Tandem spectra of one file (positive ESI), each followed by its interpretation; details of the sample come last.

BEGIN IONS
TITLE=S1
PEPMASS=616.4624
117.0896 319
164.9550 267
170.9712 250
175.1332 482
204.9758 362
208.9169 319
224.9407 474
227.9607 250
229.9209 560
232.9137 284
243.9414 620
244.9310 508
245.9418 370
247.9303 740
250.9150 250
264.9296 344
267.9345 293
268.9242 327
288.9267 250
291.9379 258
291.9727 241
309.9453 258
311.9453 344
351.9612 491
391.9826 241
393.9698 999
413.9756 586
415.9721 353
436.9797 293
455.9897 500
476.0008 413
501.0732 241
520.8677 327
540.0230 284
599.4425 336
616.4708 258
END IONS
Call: Ion formula probably C30H66NO11+. A better scan would help confirm this. Some main peaks are unassigned, so the spectrum may be mixed. Retention 4.9 min.

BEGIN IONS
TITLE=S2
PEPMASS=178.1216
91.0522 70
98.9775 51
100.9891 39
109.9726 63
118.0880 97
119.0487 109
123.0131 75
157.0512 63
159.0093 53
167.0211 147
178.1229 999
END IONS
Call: Composition C11H16NO+; not identified further. A better scan would help confirm this. Retention 2.2 min.

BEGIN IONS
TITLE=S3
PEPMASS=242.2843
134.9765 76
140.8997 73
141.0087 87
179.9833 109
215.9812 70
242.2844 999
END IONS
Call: Composition C16H36N+; not identified further. Retention 5.0 min.

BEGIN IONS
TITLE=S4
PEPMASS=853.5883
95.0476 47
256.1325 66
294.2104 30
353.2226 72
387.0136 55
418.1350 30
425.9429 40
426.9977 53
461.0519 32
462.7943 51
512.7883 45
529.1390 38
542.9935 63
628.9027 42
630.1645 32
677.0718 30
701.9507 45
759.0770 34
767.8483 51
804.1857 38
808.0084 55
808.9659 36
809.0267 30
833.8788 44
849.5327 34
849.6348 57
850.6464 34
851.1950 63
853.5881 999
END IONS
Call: Ion formula probably C42H86NaO15+. This ion alone may not settle the call. Retention 6.0 min.

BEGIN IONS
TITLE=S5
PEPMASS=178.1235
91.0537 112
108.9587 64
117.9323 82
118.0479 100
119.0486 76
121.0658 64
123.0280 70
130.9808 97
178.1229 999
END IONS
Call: Composition C11H16NO+; not identified further. A better scan would help confirm this. Retention 3.0 min.

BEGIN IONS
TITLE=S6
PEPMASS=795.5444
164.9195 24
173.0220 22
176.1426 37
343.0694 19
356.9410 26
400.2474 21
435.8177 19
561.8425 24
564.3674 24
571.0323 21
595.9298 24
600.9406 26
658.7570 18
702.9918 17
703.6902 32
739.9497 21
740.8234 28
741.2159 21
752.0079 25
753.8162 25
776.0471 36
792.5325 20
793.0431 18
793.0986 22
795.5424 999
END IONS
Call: Ion formula probably C39H80NaO14+. This ion alone may not settle the call. Retention 5.7 min.

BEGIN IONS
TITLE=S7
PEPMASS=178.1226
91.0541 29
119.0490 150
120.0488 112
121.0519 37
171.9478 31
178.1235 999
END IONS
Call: Composition C11H16NO+; not identified further. Retention 4.2 min.

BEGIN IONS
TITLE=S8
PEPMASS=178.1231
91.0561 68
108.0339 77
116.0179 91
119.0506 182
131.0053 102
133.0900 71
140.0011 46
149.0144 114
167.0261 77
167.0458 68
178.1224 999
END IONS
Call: Ion formula probably C11H16NO+. Retention 2.5 min.

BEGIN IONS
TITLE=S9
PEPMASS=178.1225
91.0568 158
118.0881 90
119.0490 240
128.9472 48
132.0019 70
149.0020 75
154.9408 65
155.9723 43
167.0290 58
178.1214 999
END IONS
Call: Composition C11H16NO+; not identified further. Retention 1.8 min.

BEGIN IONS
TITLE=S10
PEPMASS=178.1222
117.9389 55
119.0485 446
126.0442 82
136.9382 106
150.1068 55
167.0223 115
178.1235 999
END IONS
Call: Ion formula probably C11H16NO+. Retention 2.9 min.
Fragment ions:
- 119.0485 C8H7O+ loss of C3H9N
- 178.1235 C11H16NO+ (precursor)

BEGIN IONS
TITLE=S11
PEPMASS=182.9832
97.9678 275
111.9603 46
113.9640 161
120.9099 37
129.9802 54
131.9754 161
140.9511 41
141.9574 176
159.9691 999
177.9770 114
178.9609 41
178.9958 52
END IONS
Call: Reads as inorganic or metal-containing ion. Retention 0.8 min.

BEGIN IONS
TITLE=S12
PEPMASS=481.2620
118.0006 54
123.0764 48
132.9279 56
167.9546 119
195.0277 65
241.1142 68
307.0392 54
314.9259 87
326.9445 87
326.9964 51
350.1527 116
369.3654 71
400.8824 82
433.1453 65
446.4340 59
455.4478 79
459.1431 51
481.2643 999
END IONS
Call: Composition C20H42NaO11+; not identified further. This ion alone may not settle the call. Retention 2.6 min.

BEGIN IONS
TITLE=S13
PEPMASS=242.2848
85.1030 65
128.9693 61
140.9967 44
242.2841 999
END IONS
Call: Composition C16H36N+; not identified further. Retention 5.3 min.

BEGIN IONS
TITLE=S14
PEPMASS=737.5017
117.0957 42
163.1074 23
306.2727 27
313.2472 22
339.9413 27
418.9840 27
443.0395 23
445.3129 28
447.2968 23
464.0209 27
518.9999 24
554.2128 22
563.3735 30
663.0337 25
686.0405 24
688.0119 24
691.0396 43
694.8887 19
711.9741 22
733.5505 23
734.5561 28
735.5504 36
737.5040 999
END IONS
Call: Ion formula probably C36H74NaO13+. This ion alone may not settle the call. Retention 5.5 min.

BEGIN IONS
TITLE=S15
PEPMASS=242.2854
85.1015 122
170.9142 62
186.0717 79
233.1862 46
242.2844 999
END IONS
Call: Ion formula probably C16H36N+. Retention 5.3 min.

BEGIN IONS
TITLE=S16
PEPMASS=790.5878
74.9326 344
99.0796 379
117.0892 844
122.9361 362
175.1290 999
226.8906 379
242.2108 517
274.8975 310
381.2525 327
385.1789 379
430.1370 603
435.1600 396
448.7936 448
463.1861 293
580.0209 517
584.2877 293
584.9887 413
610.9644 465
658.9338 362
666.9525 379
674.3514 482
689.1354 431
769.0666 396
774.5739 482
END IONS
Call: Ion formula probably C39H84NO14+. A better scan would help confirm this. Some main peaks are unassigned, so the spectrum may be mixed. Retention 5.7 min.

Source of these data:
Mass spectrometer: maXis
Study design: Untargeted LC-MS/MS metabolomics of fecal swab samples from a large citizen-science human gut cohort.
Run details: run type: blank
Study: AmericanGut3K dataset
Accession: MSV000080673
